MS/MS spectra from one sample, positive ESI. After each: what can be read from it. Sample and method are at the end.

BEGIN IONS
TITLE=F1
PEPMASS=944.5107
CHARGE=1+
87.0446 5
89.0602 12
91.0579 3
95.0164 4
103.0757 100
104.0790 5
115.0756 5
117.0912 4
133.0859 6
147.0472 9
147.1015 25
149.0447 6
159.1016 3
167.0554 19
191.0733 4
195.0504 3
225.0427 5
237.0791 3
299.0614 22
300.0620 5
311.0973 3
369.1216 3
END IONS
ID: By mass alone: 89.0602 C4H9O2+, 87.0446 C4H7O2+. RT = 9.1 min

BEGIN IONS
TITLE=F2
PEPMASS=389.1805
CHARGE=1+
83.0497 7 C5H7O+
101.0600 2
111.0442 17 C6H7O2+
127.0753 5 C7H11O2+
129.0549 5 C6H9O3+
149.0233 42 C8H5O3+
155.0701 100
156.0735 10
167.0337 3
173.0808 31 C8H13O4+
174.0838 3
217.1066 16 C10H17O5+
218.1105 2
261.1330 4
345.1546 5 C16H25O8+
389.1799 39 precursor
END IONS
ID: [M+H]+ of C18H28O9; best candidate, uncertain: 1,4,7,14,17-pentaoxacyclotricosane-8,13,18,23-tetrone, O=C1CCCCC(=O)OCCOC(=O)CCCCC(=O)OCCOCCO1. Estimated probability 0.65. RT = 9.5 min.
Candidates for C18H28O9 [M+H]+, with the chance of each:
- 1,4,7,14,17-pentaoxacyclotricosane-8,13,18,23-tetrone, O=C1CCCCC(=O)OCCOC(=O)CCCCC(=O)OCCOCCO1: 0.65
- something else: 0.35

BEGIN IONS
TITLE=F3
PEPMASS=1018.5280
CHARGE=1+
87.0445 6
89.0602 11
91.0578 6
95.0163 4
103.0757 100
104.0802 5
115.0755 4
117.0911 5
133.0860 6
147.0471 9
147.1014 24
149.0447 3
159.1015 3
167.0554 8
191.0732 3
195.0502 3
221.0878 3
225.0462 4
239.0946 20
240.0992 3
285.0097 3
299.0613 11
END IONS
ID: By mass alone: 89.0602 C4H9O2+, 87.0445 C4H7O2+. RT = 9.6 min

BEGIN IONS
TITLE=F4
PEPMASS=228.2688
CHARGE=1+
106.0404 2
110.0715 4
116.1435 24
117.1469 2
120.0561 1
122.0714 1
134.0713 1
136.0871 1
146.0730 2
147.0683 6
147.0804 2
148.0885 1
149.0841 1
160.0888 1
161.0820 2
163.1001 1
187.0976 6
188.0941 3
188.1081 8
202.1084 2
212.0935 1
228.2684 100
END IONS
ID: The ion is C15H34N+. RT = 9.5 min

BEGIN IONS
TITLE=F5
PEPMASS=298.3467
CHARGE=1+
102.1292 2
103.0767 1
109.0772 1
110.0727 1
123.0933 1
124.0883 1
136.0885 1
149.0836 1
175.0987 1
184.2080 1
186.2215 20 C12H28N+
187.2249 3
298.3464 100 precursor
END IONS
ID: The ion is C20H44N+. This scan alone may not settle the call. Estimated probability 0.95. RT = 9.6 min

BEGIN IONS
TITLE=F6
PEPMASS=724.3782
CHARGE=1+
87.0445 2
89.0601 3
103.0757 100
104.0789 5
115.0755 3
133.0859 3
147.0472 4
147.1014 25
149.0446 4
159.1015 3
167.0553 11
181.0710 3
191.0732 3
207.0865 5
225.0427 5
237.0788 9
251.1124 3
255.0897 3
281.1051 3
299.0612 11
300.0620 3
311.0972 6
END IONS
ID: Formula candidates: C33H58NO16+ 0.08. RT = 9.3 min

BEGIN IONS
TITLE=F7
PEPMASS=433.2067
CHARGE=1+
83.0496 7 C5H7O+
98.9845 6
111.0442 15 C6H7O2+
113.0598 2
127.0753 5 C7H11O2+
129.0547 4
155.0701 100
156.0733 10
173.0807 22 C8H13O4+
174.0840 2
199.0962 2
217.1067 16 C10H17O5+
218.1102 2
261.1328 3
389.1799 9 C18H29O9+
390.1828 2
433.2063 35 precursor
END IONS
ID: [M+H]+ of C20H32O10; best candidate, uncertain: 1,4,7,14,17,20-hexaoxacyclohexacosane-8,13,21,26-tetrone, O=C1CCCCC(=O)OCCOCCOC(=O)CCCCC(=O)OCCOCCO1. Likely class: Carboxylic acids and derivatives. Estimated probability 0.67. RT = 9.7 min.
Candidates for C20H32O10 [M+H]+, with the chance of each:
- 1,4,7,14,17,20-hexaoxacyclohexacosane-8,13,21,26-tetrone, O=C1CCCCC(=O)OCCOCCOC(=O)CCCCC(=O)OCCOCCO1: 0.67
- something else: 0.33

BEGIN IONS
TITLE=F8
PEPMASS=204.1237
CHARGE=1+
81.0453 18 C4H5N2+
95.0608 27 C5H7N2+
97.0764 21 C5H9N2+
109.0776 22
110.0716 29 C5H8N3+
112.0873 21 C5H10N3+
113.9639 48
121.0762 20 C7H9N2+
122.0715 54 C6H8N3+
124.0871 27 C6H10N3+
131.9744 28
136.0869 35 C7H10N3+
148.0867 22 C8H10N3+
161.0820 26 C8H9N4+
162.1048 32
163.0999 82
164.0949 29
164.1070 22 C8H12N4+•
177.1134 21
187.0976 28 C10H11N4+
189.1134 21
204.1241 100 precursor
END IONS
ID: Best ion formula, uncertain: C10H14N5+. This scan alone may not settle the call. Estimated probability 0.89. RT = 10.3 min

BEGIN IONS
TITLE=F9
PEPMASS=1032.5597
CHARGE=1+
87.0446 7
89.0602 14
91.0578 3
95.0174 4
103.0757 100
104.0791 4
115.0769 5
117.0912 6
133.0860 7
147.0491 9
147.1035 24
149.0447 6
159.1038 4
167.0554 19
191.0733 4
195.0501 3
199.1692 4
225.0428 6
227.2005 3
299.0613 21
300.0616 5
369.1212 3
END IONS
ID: By mass alone: 89.0602 C4H9O2+, 87.0446 C4H7O2+. RT = 9.0 min

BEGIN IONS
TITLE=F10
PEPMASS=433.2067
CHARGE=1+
83.0497 8 C5H7O+
101.0600 3
111.0443 16 C6H7O2+
113.0598 2
127.0754 5 C7H11O2+
129.0546 4 C6H9O3+
155.0701 100
156.0734 10
173.0807 22 C8H13O4+
174.0840 2
217.1068 15 C10H17O5+
261.1328 2
389.1800 8 C18H29O9+
390.1833 2
433.2064 32 precursor
END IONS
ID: [M+H]+ of C20H32O10; best candidate, uncertain: 1,4,7,14,17,20-hexaoxacyclohexacosane-8,13,21,26-tetrone, O=C1CCCCC(=O)OCCOCCOC(=O)CCCCC(=O)OCCOCCO1. Likely class: Carboxylic acids and derivatives. Estimated probability 0.67. RT = 9.2 min.
Candidates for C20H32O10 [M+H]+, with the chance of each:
- 1,4,7,14,17,20-hexaoxacyclohexacosane-8,13,21,26-tetrone, O=C1CCCCC(=O)OCCOCCOC(=O)CCCCC(=O)OCCOCCO1: 0.67
- something else: 0.33

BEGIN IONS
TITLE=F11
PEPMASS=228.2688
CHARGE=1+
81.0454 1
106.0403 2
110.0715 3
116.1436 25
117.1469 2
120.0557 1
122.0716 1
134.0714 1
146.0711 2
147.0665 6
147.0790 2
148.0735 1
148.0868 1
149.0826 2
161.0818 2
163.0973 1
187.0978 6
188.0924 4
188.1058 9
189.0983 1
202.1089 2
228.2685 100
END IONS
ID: The ion is C15H34N+. RT = 10.3 min

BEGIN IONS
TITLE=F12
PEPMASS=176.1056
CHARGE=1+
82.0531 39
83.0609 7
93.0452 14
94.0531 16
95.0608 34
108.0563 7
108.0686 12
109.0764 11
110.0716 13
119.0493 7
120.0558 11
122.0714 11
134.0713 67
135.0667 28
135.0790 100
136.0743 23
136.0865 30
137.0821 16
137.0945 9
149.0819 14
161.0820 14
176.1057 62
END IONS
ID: By mass alone: 136.0865 C7H10N3+, 134.0713 C7H8N3+, 109.0764 C6H9N2+. RT = 9.0 min

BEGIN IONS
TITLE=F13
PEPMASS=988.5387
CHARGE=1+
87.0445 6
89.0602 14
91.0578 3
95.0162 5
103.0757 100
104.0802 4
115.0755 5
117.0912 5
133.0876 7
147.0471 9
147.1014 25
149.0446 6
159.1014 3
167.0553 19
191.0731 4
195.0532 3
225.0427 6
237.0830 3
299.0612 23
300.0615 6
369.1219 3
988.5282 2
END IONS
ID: By mass alone: 89.0602 C4H9O2+, 87.0445 C4H7O2+. RT = 9.0 min

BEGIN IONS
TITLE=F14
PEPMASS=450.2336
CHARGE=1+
83.0496 5 C5H7O+
111.0443 12 C6H7O2+
127.0755 3
129.0547 3
155.0702 100
156.0734 9
173.0808 24 C8H13O4+
174.0836 3
217.1068 16 C10H17O5+
218.1102 3
261.1345 2
345.1535 3
389.1797 11 C18H29O9+
433.2065 81 C20H33O10+
434.2100 24
435.2127 4
END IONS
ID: Likely 1,4,7,14,17,20-hexaoxacyclohexacosane-8,13,21,26-tetrone, O=C1CCCCC(=O)OCCOCCOC(=O)CCCCC(=O)OCCOCCO1 (C20H32O10, [M+NH4]+). Likely class: Carboxylic acids and derivatives. Estimated probability 0.74. RT = 9.9 min.
Candidates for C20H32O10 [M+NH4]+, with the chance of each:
- 1,4,7,14,17,20-hexaoxacyclohexacosane-8,13,21,26-tetrone, O=C1CCCCC(=O)OCCOCCOC(=O)CCCCC(=O)OCCOCCO1: 0.74
- something else: 0.26

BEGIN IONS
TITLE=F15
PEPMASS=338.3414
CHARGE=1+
81.0704 1
83.0861 2 C6H11+
95.0860 1
97.1014 1 C7H13+
100.0761 35 C5H10NO+
101.0793 2
111.1168 1
128.1070 1
142.1226 6 C8H16NO+
156.1382 4 C9H18NO+
170.1538 3 C10H20NO+
184.1693 2 C11H22NO+
198.1849 1 C12H24NO+
212.2003 1
338.3413 100 precursor
END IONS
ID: Ion C22H44NO+, likely [M+H]+ of C22H43NO; structure open. Likely class: Fatty Acyls. Estimated probability 0.88. RT = 9.1 min

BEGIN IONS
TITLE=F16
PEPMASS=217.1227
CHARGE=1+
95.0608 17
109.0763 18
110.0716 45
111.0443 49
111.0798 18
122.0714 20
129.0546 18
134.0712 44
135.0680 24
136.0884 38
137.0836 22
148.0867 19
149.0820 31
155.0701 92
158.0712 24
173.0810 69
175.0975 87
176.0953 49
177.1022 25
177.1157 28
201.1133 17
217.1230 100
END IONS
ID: Best ion formula, uncertain: C14H17O2+. This spectrum alone may not be enough to confirm it. Some main peaks are unassigned, so the spectrum may be mixed. RT = 10.2 min

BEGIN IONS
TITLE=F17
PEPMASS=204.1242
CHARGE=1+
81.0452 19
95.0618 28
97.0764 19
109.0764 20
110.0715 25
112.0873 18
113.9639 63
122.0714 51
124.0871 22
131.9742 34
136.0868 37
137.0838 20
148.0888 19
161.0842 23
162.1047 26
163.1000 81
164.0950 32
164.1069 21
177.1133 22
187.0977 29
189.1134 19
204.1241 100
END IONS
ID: The ion is C10H14N5+. This scan alone may not settle the call. RT = 9.9 min

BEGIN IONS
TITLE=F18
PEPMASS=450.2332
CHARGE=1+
83.0496 5 C5H7O+
111.0443 13 C6H7O2+
127.0754 4 C7H11O2+
129.0546 3
155.0722 100
156.0734 10
173.0807 22 C8H13O4+
174.0842 2
199.0961 2
217.1068 18 C10H17O5+
218.1136 2
261.1330 3
345.1530 2
389.1800 11 C18H29O9+
390.1838 3
433.1249 2
433.1496 3
433.2064 83 C20H33O10+
434.2097 24
435.2117 4
END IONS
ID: The ion is C20H36NO10+. Likely class: Carboxylic acids and derivatives. Estimated probability 0.99. RT = 9.3 min

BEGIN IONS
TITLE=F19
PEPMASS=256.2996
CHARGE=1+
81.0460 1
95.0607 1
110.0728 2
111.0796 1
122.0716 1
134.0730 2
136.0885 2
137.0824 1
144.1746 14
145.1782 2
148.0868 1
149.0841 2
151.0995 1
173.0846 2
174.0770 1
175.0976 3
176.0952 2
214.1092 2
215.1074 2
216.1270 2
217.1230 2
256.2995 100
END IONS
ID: The ion is C17H38N+. This scan alone may not settle the call. RT = 9.8 min

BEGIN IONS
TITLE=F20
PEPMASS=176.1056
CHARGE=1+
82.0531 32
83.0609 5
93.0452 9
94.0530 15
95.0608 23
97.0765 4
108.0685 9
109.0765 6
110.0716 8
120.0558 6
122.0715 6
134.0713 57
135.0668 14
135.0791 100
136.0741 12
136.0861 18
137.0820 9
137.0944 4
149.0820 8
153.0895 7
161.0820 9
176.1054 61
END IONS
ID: By mass alone: 134.0713 C7H8N3+, 109.0765 C6H9N2+. RT = 10.2 min

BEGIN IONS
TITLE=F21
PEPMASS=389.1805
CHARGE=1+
83.0497 8 C5H7O+
83.0860 2
101.0600 4
111.0443 14 C6H7O2+
127.0756 4 C7H11O2+
129.0546 5 C6H9O3+
149.0233 40 C8H5O3+
155.0701 100
156.0735 9
167.0338 3
173.0807 29 C8H13O4+
174.0840 2
199.0965 2
217.1068 16 C10H17O5+
218.1099 2
261.1322 3
345.1553 5 C16H25O8+
389.1800 34 precursor
END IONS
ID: [M+H]+ of C18H28O9; best candidate, uncertain: 1,4,7,14,17-pentaoxacyclotricosane-8,13,18,23-tetrone, O=C1CCCCC(=O)OCCOC(=O)CCCCC(=O)OCCOCCO1. Estimated probability 0.65. RT = 10.1 min.
Candidates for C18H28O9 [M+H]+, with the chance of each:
- 1,4,7,14,17-pentaoxacyclotricosane-8,13,18,23-tetrone, O=C1CCCCC(=O)OCCOC(=O)CCCCC(=O)OCCOCCO1: 0.65
- something else: 0.35

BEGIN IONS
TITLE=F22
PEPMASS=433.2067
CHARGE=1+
83.0496 7 C5H7O+
111.0442 15 C6H7O2+
127.0754 5 C7H11O2+
129.0546 4 C6H9O3+
155.0700 100
156.0733 10
173.0807 22 C8H13O4+
174.0840 2
199.0963 2
217.1067 16 C10H17O5+
218.1100 2
261.1327 2
345.1538 2
389.1799 9 C18H29O9+
390.1831 2
433.2062 33 precursor
END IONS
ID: [M+H]+ of C20H32O10; best candidate, uncertain: 1,4,7,14,17,20-hexaoxacyclohexacosane-8,13,21,26-tetrone, O=C1CCCCC(=O)OCCOCCOC(=O)CCCCC(=O)OCCOCCO1. Estimated probability 0.67. RT = 10.3 min.
Candidates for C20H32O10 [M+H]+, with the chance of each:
- 1,4,7,14,17,20-hexaoxacyclohexacosane-8,13,21,26-tetrone, O=C1CCCCC(=O)OCCOCCOC(=O)CCCCC(=O)OCCOCCO1: 0.67
- something else: 0.33

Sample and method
Species: Homo sapiens
Acquired on: Q Exactive
Preparation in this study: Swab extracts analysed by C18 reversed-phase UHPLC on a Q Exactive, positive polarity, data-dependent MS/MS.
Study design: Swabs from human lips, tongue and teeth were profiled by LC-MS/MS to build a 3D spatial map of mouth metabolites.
This injection: method: C18 RP-UHPLC, Q Exactive, positive mode; material: mouth swab
Title: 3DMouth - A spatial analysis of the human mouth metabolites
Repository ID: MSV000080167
